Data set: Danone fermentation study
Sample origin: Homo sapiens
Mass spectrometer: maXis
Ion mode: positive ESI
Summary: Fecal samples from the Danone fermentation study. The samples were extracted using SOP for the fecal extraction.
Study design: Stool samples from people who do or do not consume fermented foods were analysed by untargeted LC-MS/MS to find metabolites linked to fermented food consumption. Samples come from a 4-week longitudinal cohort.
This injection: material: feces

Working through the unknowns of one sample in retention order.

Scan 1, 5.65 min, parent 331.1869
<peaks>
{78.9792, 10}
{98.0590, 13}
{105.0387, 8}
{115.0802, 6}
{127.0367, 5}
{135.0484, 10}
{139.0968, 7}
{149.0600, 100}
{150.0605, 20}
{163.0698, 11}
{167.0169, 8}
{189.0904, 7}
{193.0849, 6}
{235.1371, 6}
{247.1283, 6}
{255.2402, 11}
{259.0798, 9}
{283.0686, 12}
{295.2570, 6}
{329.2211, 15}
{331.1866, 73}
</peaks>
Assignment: Best ion formula, uncertain: C18H28NaO4+. This scan alone may not settle the call.
Peaks: 78.9792: C2NaO2+ | 127.0367: C4H8NaO3+ | 149.0600: C9H9O2+ (loss of C9H19NaO2) | 189.0904: C12H13O2+ (loss of C6H15NaO2) | 193.0849: C11H13O3+ (loss of C7H15NaO) | 331.1866: C18H28NaO4+ (precursor)

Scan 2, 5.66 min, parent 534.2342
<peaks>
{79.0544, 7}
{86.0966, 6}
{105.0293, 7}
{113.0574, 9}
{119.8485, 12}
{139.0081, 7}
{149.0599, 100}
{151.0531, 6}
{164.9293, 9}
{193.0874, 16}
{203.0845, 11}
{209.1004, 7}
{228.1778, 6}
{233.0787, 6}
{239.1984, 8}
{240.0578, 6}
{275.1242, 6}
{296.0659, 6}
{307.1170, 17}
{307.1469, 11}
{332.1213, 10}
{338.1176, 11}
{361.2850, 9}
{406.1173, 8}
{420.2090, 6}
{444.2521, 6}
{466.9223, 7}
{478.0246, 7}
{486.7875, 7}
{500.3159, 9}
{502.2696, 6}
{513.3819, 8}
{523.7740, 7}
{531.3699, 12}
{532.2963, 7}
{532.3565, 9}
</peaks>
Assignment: Likely formula C27H32O10 ([M+NH4]+, ion C27H36NO10+). This scan alone may not settle the call.
Structure candidates for C27H32O10 [M+NH4]+, most likely first: O=C(CCCC(=O)OCCOCCOC(=O)c1ccccc1)OCCOCCOC(=O)c1ccccc1 (in silico) (16%) | not listed (84%)
Peaks: 79.0544: C6H7+ | 149.0599: C9H9O2+ | 151.0531: C12H7+ | 193.0874: C14H11N+• | 203.0845: C16H11+ | 307.1170: C16H19O6+ | 307.1469: C24H19+

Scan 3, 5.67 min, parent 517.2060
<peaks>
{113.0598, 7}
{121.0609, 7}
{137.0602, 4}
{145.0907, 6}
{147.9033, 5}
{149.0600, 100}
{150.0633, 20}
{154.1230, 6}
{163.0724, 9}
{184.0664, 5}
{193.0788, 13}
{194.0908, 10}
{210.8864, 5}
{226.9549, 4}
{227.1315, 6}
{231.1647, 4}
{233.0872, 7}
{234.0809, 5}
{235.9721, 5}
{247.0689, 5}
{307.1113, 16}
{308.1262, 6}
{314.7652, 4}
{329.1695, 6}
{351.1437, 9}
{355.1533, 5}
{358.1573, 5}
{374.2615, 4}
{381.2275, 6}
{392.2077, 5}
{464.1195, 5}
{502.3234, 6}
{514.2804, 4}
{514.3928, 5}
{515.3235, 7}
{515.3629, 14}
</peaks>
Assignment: Best ion formula, uncertain: C27H33O10+. This scan alone may not settle the call.
Peaks: 113.0598: C6H9O2+ | 137.0602: C8H9O2+ | 149.0600: C9H9O2+ | 351.1437: C18H23O7+ (loss of C9H10O3) | 355.1533: C21H23O5+ (loss of C6H10O5)

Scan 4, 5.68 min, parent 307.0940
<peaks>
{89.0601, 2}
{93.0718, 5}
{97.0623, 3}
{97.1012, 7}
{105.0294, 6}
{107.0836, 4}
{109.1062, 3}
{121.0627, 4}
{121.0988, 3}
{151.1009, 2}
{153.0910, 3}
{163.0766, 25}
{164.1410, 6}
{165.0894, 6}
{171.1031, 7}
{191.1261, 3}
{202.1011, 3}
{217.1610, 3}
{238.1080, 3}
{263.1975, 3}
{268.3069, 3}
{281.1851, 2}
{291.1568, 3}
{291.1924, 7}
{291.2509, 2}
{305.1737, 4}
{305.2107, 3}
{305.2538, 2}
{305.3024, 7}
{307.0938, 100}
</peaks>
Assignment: Best ion formula, uncertain: C17H16NaO4+.

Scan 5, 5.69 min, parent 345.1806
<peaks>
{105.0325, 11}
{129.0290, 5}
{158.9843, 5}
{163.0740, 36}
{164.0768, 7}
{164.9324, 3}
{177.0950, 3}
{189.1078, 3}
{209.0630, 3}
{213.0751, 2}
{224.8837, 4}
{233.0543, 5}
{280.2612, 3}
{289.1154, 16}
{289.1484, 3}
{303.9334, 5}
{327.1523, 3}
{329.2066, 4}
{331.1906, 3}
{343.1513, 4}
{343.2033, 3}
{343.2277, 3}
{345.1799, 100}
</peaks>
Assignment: Best ion formula, uncertain: C19H25N2O4+.

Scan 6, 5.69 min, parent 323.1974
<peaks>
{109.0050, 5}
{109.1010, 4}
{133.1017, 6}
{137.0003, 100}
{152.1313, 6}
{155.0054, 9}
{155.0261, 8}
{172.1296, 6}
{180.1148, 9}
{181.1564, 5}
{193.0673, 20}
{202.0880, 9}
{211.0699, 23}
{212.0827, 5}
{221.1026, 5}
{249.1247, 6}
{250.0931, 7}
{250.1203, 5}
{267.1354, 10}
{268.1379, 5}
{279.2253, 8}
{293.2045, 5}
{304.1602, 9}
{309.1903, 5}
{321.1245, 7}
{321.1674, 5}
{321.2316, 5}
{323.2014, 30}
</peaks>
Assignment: Best ion formula, uncertain: C15H32O5P+. This scan alone may not settle the call.
Structure candidates for C15H31O5P [M+H]+, most likely first: (1-dodecoxy-1-oxopropan-2-yl)phosphonic acid, CCCCCCCCCCCCOC(=O)C(C)P(=O)(O)O (16%) | butyl 3-dibutoxyphosphorylpropanoate, CCCCOC(=O)CCP(=O)(OCCCC)OCCCC (4%) | (3-dodecoxy-3-oxopropyl)phosphonic acid, CCCCCCCCCCCCOC(=O)CCP(=O)(O)O (3%) | butyl 3-[bis[(2-methylpropan-2-yl)oxy]phosphoryl]propanoate, CCCCOC(=O)CCP(=O)(OC(C)(C)C)OC(C)(C)C (3%) | not listed (74%)
Peaks: 109.0050: C2H6O3P+ | 109.1010: C8H13+ | 133.1017: C10H13+ (loss of C5H19O5P) | 137.0003: C3H6O4P+ (loss of C12H26O) | 249.1247: C11H22O4P+ (loss of C4H10O) | 267.1354: C11H24O5P+ (loss of C4H8) | 323.2014: C15H32O5P+ (precursor)

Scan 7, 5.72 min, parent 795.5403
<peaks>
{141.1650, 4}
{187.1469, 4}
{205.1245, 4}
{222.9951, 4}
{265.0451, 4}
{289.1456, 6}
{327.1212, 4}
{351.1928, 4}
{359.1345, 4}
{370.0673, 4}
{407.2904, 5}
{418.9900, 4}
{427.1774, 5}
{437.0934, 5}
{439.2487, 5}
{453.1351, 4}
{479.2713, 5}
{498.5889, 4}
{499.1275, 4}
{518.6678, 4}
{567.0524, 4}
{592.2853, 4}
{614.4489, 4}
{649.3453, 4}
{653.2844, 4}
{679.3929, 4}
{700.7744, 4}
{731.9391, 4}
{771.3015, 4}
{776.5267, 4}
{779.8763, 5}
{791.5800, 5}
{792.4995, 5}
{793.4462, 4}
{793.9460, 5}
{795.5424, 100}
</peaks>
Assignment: Best ion formula, uncertain: C39H80NaO14+. Another ion of the same compound would help confirm this.

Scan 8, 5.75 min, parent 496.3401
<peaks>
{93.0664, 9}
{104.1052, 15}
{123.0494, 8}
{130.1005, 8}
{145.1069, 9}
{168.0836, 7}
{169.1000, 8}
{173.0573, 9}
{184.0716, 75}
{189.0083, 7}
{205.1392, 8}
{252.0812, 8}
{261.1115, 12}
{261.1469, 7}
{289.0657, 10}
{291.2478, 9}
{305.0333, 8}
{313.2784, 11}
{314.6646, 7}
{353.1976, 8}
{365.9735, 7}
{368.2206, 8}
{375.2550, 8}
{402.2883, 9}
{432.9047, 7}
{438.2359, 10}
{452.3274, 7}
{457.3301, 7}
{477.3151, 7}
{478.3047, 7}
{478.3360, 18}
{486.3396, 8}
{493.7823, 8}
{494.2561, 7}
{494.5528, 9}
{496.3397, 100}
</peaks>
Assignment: Ion formula C24H51NO7P+; adduct and structure open.

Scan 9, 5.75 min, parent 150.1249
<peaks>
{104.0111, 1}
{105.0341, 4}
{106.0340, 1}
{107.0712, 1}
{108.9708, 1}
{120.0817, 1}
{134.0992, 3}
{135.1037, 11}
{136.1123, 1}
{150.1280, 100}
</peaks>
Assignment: Best ion formula, uncertain: C10H16N+.
Peaks: 135.1037: C9H13N+• | 136.1123: C9H14N+ (loss of CH2) | 150.1280: C10H16N+ (precursor)

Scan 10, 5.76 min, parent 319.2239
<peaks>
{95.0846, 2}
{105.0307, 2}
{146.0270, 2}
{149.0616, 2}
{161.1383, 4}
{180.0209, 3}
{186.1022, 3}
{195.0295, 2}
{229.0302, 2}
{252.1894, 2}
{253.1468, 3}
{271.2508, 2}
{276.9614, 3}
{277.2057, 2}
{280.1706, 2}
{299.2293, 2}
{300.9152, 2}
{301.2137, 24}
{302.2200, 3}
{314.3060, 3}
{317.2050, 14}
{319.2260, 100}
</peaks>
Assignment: Best ion formula, uncertain: C18H32NaO3+. This scan alone may not settle the call.

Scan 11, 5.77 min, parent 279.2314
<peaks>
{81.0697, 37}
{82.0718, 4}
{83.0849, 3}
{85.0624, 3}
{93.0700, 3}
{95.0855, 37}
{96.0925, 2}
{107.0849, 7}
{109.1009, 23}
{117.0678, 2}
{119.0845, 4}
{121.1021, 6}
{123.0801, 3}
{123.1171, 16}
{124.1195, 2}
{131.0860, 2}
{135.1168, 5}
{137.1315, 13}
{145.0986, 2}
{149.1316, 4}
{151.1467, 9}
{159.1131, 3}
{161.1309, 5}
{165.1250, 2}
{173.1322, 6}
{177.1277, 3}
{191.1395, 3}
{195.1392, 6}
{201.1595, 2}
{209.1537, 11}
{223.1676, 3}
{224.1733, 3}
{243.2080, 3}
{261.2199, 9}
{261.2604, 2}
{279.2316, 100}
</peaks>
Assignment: Likely the lipid FA 18:3 (C18H30O2, [M+H]+).
Peaks: 81.0697: C6H9+ (loss of C12H22O2) | 83.0849: C6H11+ (loss of C12H20O2) | 93.0700: C7H9+ (loss of C11H22O2) | 95.0855: C7H11+ (loss of C11H20O2) | 107.0849: C8H11+ (loss of C10H20O2) | 109.1009: C8H13+ (loss of C10H18O2) | 119.0845: C9H11+ (loss of C9H20O2) | 123.0801: C8H11O+ (loss of C10H20O) | 123.1171: C9H15+ (loss of C9H16O2) | 131.0860: C10H11+ (loss of C8H20O2) | 135.1168: C10H15+ (loss of C8H16O2) | 137.1315: C10H17+ (loss of C8H14O2) | 149.1316: C11H17+ (loss of C7H14O2) | 177.1277: C12H17O+ (loss of C6H14O) | 209.1537: C13H21O2+ (loss of C5H10) | 261.2199: C18H29O+ (loss of H2O) | 279.2316: C18H31O2+ (precursor)

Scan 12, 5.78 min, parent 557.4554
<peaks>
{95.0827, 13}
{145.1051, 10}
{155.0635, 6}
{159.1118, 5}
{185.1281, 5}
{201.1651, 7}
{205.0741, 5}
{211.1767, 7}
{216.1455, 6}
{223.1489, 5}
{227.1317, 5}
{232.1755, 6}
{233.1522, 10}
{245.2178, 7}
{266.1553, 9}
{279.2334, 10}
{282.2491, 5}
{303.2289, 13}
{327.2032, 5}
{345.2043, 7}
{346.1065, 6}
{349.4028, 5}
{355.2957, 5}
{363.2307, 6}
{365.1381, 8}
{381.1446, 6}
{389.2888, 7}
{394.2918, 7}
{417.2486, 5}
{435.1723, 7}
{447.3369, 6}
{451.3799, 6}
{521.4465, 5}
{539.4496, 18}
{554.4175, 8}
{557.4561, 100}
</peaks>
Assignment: Best ion formula, uncertain: C36H61O4+.

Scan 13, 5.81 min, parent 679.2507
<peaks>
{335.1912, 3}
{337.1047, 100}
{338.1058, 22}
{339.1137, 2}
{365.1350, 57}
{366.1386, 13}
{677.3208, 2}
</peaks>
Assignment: Best ion formula, uncertain: C38H40NaO10+. Another ion of the same compound would help confirm this.
Peaks: 365.1350: C20H22NaO5+

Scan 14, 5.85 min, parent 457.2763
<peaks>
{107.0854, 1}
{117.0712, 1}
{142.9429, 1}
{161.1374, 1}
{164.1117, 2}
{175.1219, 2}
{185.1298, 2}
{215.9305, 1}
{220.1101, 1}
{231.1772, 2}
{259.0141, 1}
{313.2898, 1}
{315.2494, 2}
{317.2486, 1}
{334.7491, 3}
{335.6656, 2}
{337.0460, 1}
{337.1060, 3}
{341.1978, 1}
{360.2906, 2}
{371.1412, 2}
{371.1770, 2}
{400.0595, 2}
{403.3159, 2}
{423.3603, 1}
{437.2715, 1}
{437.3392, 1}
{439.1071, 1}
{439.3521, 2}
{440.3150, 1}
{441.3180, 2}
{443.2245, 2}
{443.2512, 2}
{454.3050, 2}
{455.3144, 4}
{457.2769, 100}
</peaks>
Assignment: Best ion formula, uncertain: C22H42NaO8+. Another ion of the same compound would help confirm this.

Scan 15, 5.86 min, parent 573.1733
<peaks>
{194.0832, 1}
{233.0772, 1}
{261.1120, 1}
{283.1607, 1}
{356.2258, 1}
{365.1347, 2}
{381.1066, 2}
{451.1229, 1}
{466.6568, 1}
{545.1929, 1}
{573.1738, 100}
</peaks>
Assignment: Best ion formula, uncertain: C30H30NaO10+. This scan alone may not settle the call.

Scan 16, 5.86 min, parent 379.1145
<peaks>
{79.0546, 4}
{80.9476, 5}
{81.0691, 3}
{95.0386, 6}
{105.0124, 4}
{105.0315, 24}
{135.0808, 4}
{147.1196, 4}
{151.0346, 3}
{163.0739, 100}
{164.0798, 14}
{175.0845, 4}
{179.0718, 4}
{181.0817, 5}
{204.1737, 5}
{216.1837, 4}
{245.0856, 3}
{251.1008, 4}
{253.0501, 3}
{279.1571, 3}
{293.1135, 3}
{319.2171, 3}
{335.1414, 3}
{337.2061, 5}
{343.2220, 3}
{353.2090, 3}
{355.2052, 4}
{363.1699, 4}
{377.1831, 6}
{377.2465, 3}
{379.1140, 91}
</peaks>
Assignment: Best ion formula, uncertain: C20H20NaO6+. This scan alone may not settle the call.
